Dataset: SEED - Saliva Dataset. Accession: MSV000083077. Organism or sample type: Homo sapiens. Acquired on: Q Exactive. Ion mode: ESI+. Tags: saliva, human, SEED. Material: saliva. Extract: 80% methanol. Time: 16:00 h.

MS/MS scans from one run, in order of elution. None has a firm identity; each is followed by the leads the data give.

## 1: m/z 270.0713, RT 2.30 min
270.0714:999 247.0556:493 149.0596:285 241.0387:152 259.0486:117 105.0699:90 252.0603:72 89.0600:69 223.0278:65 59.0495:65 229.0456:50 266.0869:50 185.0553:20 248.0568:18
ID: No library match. No formula scored well. Precursor loses H2O to 252.0603. Small ions: 89.0600 C4H9O2+, 59.0495 C3H7O+.

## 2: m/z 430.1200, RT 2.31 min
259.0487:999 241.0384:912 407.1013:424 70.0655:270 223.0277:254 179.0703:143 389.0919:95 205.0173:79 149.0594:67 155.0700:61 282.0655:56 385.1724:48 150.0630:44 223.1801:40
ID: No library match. No formula scored well. Small ions: 155.0700 C8H11O3+, 70.0655 C4H8N+. Often a marker: 70.0655 (proline immonium); isomers are possible.

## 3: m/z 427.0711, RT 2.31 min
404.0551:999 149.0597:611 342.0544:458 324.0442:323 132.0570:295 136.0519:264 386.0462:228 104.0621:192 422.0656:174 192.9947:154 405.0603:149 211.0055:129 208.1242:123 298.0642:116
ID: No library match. No formula scored well.

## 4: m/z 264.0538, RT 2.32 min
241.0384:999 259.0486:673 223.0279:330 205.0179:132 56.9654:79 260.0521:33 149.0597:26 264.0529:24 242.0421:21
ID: Likely metal adduct ion. Estimated probability 0.55.

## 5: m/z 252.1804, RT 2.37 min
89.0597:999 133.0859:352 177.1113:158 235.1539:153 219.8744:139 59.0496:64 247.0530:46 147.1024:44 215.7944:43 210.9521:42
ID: Tentatively 2-methyl-1,4,7,10,13-pentaoxacyclopentadecane, CC1COCCOCCOCCOCCO1 or a related isomer (C11H22O5, [M+NH4]+). Estimated probability 0.50.
Candidates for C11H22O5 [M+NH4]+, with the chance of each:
2-methyl-1,4,7,10,13-pentaoxacyclopentadecane, CC1COCCOCCOCCOCCO1 34%
something else 66%

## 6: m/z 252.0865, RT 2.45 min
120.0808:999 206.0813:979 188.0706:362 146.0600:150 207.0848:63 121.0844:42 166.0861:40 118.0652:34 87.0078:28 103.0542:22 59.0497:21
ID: Likely n-carboxyacetyl-d-phenylalanine, O=C(O)CC(=O)NC(Cc1ccccc1)C(=O)O (C12H13NO5, [M+H]+). Likely class: Carboxylic acids and derivatives. Estimated probability 0.75.
Candidates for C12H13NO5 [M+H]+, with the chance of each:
n-carboxyacetyl-d-phenylalanine, O=C(O)CC(=O)NC(Cc1ccccc1)C(=O)O 75%
something else 25%

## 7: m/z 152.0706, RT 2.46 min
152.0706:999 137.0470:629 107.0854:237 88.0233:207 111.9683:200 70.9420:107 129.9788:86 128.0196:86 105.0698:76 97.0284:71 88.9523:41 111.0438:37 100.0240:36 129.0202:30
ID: Ion C8H10NO2+, likely [M+H]+ of C8H9NO2; structure open.

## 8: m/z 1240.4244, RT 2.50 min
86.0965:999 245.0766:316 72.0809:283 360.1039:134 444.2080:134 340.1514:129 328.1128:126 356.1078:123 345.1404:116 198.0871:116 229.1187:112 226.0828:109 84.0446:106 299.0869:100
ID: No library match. No formula scored well. Small ions: 86.0965 C5H12N+, 84.0446 C4H6NO+, 72.0809 C4H10N+. Often a marker: 86.0965 (leucine or isoleucine immonium); isomers are possible.

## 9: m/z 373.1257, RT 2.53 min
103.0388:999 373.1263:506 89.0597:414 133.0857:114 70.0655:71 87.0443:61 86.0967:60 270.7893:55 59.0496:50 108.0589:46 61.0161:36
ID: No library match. No formula scored well. Small ions: 133.0857 C6H13O3+, 103.0388 C4H7O3+, 89.0597 C4H9O2+. Often a marker: 89.0597 (polyethylene glycol unit); isomers are possible.

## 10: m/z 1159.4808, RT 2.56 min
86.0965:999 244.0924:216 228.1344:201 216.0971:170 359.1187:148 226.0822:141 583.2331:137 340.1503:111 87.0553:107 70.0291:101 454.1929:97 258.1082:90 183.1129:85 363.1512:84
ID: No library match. No formula scored well. Small ions: 87.0553 C3H7N2O+, 86.0965 C5H12N+, 70.0291 C3H4NO+. Often a marker: 86.0965 (leucine or isoleucine immonium); isomers are possible.

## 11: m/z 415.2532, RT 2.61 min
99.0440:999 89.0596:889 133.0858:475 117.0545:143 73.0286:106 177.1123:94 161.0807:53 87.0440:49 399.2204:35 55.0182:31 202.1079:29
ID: Likely Nonaethylene glycol, OCCOCCOCCOCCOCCOCCOCCOCCOCCO (C18H38O10, [M+H]+). Estimated probability 0.75.
Candidates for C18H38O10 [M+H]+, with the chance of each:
Nonaethylene glycol, OCCOCCOCCOCCOCCOCCOCCOCCOCCO 75%
something else 25%

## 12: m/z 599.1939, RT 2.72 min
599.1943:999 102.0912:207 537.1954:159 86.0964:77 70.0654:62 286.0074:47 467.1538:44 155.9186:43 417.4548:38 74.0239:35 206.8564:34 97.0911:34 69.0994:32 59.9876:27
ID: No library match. No formula scored well. Small ions: 102.0912 C5H12NO+, 86.0964 C5H12N+, 70.0654 C4H8N+. Often a marker: 86.0964 (leucine or isoleucine immonium), 70.0654 (proline immonium); isomers are possible.

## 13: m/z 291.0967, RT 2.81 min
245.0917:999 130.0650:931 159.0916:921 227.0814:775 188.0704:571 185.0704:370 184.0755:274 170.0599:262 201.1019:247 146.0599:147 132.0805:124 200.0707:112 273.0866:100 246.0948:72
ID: Tentatively Malonyltryptophan, O=C(O)CC(=O)NC(Cc1c[nH]c2ccccc12)C(=O)O (C14H14N2O5, [M+H]+). Estimated probability 0.68.
Candidates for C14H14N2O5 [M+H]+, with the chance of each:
Malonyltryptophan, O=C(O)CC(=O)NC(Cc1c[nH]c2ccccc12)C(=O)O 68%
something else 32%

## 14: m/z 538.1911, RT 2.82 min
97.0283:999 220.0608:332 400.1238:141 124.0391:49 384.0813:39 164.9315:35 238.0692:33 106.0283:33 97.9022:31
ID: Tentatively O=C(OCC1(O)COC(OC2C(Oc3ccc(CCO)cc3)OC(CO)C(O)C2O)C1O)c1cccnc1 or a related isomer (C25H31NO12, [M+H]+). Likely class: Organooxygen compounds. Estimated probability 0.54.
Candidates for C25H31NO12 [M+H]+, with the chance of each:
O=C(OCC1(O)COC(OC2C(Oc3ccc(CCO)cc3)OC(CO)C(O)C2O)C1O)c1cccnc1 54%
O=C(OCC1(O)COC(OC2C(Oc3ccc(CCO)cc3)OC(CO)C(O)C2O)C1O)c1ccccn1 8%
something else 38%

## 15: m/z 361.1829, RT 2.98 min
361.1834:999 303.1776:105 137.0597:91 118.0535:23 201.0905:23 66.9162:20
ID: Ion formula probably C15H30NaO8+. Estimated probability 0.51.

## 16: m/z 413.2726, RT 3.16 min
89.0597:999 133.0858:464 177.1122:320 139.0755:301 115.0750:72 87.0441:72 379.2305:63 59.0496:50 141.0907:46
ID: Ion formula probably C19H41O9+. This ion alone may not settle the call. Estimated probability 0.52.

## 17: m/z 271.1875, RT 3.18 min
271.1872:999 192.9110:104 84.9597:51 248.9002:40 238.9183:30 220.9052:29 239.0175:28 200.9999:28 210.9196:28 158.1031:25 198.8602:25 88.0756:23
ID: Likely inorganic or metal-containing ion. Estimated probability 0.80.

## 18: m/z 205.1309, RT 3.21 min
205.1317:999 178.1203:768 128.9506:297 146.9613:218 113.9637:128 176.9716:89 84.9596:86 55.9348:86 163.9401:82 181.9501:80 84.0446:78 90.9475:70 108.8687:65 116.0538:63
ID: Ion formula probably C10H18N2NaO+.

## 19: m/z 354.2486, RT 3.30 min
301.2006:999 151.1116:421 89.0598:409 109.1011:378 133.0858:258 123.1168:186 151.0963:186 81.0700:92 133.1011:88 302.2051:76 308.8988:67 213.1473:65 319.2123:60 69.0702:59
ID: Ion C16H36NO7+, likely [M+NH4]+ of C16H32O7; structure open. This scan alone may not settle the call. Estimated probability 0.78.

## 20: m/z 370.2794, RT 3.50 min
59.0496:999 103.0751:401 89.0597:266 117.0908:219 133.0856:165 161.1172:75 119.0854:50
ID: Ion formula probably C17H40NO7+. Estimated probability 0.51.

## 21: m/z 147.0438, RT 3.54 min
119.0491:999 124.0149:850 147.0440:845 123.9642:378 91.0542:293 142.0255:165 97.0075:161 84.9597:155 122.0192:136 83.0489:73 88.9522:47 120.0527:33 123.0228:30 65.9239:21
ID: Ion formula C9H7O2+; adduct and structure open.

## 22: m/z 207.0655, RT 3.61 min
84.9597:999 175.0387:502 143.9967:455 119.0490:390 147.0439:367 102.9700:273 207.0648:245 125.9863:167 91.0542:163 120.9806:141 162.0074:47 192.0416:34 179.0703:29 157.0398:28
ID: Tentatively Sinapic acid, COc1cc(C=CC(=O)O)cc(OC)c1O (C11H12O5, [M+H-H2O]+). Some main peaks are unassigned, so the spectrum may be mixed.

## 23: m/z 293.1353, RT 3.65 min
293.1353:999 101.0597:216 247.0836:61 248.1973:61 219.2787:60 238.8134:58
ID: Ion formula C14H22NaO5+; adduct and structure open. This ion alone may not settle the call.

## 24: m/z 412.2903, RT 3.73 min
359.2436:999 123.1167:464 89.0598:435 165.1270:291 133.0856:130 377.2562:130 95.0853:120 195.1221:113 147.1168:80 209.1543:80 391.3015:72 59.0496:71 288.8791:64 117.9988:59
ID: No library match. Ranked ion formulas (unconfirmed): C19H42NO8+, score 0.81. Top candidate: [M+NH4]+ of C19H38O8. Small ions: 165.1270 C11H17O+, 123.1167 C9H15+, 89.0598 C4H9O2+. Often a marker: 89.0598 (polyethylene glycol unit); isomers are possible.

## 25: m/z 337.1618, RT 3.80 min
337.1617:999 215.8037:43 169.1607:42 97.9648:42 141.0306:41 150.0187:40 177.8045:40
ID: Ion formula probably C16H26NaO6+. This scan alone may not settle the call.

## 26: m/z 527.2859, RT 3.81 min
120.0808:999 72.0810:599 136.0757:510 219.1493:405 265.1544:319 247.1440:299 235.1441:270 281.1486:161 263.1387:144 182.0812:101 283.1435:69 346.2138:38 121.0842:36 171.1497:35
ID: Tentatively Val-Phe-Val-Tyr, CC(C)C(N)C(=O)NC(Cc1ccccc1)C(=O)NC(C(=O)NC(Cc1ccc(O)cc1)C(=O)O)C(C)C or a related isomer (C28H38N4O6, [M+H]+). Estimated probability 0.53.
Candidates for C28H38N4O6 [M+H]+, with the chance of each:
Bilaid B, CC(C)C(NC(=O)C(N)Cc1ccccc1)C(=O)NC(C(=O)NC(Cc1ccc(O)cc1)C(=O)O)C(C)C 30%
Val-Phe-Val-Tyr, CC(C)C(N)C(=O)NC(Cc1ccccc1)C(=O)NC(C(=O)NC(Cc1ccc(O)cc1)C(=O)O)C(C)C 10%
something else 60%

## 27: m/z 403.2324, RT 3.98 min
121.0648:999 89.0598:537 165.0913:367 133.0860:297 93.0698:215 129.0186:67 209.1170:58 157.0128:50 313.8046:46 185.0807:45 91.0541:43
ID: Likely OCCOCCOCCOCCOCCOCCOCCOc1ccccc1 (C20H34O8, [M+H]+). Likely class: Phenol ethers. Estimated probability 0.72.
Candidates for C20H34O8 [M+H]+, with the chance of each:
OCCOCCOCCOCCOCCOCCOCCOc1ccccc1 72%
something else 28%

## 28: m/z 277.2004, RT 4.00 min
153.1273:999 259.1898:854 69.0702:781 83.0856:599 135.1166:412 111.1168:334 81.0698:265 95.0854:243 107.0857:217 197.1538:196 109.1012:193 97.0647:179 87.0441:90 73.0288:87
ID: Ion C14H29O5+, likely [M+H]+ of C14H28O5; structure open. Estimated probability 0.84.
Candidates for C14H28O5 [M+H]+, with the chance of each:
O=C(CCCCCCCCCO)OCCOCCO (in silico) 9%
CCCCCCCC(O)CC(=O)OCCOCCO (in silico) 4%
something else 87%

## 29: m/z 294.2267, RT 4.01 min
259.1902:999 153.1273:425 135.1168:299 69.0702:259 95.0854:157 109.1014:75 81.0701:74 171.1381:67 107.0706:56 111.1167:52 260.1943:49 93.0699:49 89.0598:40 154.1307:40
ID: Ion formula probably C14H32NO5+. This ion alone may not settle the call. Estimated probability 0.64.
